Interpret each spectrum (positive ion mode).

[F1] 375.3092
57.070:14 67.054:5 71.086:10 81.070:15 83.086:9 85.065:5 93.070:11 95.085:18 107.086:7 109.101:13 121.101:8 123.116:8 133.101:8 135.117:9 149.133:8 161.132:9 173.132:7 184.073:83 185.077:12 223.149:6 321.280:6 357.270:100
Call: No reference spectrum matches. No confident formula. Fragments with one fitting formula: 173.132 C13H17+, 161.132 C12H17+, 135.117 C10H15+, 133.101 C10H13+, 121.101 C9H13+, 109.101 C8H13+, 107.086 C8H11+, 95.085 C7H11+, 93.070 C7H9+, 85.065 C5H9O+, 83.086 C6H11+, 81.070 C6H9+, 71.086 C5H11+, 67.054 C5H7+, 57.070 C4H9+. Eluted at 826 s.

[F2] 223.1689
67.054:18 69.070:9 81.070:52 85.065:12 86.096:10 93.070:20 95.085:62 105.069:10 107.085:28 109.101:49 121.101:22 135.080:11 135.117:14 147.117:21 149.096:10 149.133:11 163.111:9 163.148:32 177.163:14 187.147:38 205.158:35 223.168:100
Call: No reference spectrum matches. No confident formula. Losses from the precursor: H2O to 205.158, 2 H2O to 187.147, CH2O2 to 177.163, C2H4O2 to 163.148. Fragments with one fitting formula: 163.148 C12H19+, 163.111 C11H15O+, 149.096 C10H13O+, 147.117 C11H15+, 135.117 C10H15+, 135.080 C9H11O+, 121.101 C9H13+, 109.101 C8H13+, 107.085 C8H11+, 105.069 C8H9+, 95.085 C7H11+, 93.070 C7H9+, 86.096 C5H12N+, 85.065 C5H9O+, 81.070 C6H9+, 69.070 C5H9+, 67.054 C5H7+. Commonly read as 86.096 (leucine or isoleucine immonium), though other structures fit. Eluted at 827 s.

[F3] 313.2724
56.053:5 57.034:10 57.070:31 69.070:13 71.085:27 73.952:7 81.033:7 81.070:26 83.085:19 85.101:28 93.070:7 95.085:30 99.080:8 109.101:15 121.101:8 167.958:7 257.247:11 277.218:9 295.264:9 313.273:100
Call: Probably MG 16:0, C19H38O4, as [M+H-H2O]+. Eluted at 835 s.
Peak assignments: 57.034 = C3H5O+; 57.070 = C4H9+; 69.070 = C5H9+; 71.085 = C5H11+; 81.033 = C5H5O+; 81.070 = C6H9+; 83.085 = C6H11+; 85.101 = C6H13+; 93.070 = C7H9+; 95.085 = C7H11+; 99.080 = C6H11O+; 109.101 = C8H13+; 121.101 = C9H13+ loss of C10H24O3; 257.247 = C16H33O2+ loss of C3H4O; 313.273 = precursor

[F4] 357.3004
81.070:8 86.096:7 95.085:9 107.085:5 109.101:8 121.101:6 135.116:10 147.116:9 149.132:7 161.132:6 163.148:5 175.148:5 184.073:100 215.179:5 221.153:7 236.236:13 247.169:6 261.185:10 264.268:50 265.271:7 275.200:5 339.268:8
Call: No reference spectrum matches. No confident formula. Fragments with one fitting formula: 149.132 C11H17+, 147.116 C11H15+, 135.116 C10H15+, 121.101 C9H13+, 109.101 C8H13+, 95.085 C7H11+, 86.096 C5H12N+, 81.070 C6H9+. Eluted at 844 s.

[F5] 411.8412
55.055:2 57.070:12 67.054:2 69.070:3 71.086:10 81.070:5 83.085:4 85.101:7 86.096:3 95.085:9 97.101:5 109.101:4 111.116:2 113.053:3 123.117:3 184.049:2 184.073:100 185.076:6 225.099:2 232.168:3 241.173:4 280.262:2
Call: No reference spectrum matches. No confident formula. Fragments with one fitting formula: 95.085 C7H11+, 85.101 C6H13+, 81.070 C6H9+, 71.086 C5H11+, 57.070 C4H9+. Eluted at 879 s.

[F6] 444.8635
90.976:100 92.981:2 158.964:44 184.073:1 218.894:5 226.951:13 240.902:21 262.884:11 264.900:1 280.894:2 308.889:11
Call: Reads as inorganic or metal-containing ion. Eluted at 1081 s.

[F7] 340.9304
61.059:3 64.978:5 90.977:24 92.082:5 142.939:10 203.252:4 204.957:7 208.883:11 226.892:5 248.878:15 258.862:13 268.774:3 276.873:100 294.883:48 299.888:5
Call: Reads as inorganic or metal-containing ion. Eluted at 1081 s.

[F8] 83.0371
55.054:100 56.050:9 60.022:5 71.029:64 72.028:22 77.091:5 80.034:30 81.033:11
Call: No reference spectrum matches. No confident formula. Eluted at 1177 s.

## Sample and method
Sample origin: Homo sapiens
Treatment: omnivore diet
Method: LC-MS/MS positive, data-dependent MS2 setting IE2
Extract: lyophilized
Material: stool
Dataset: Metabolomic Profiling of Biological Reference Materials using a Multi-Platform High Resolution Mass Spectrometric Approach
Tags: Metabolomics, Biofluid
Accession: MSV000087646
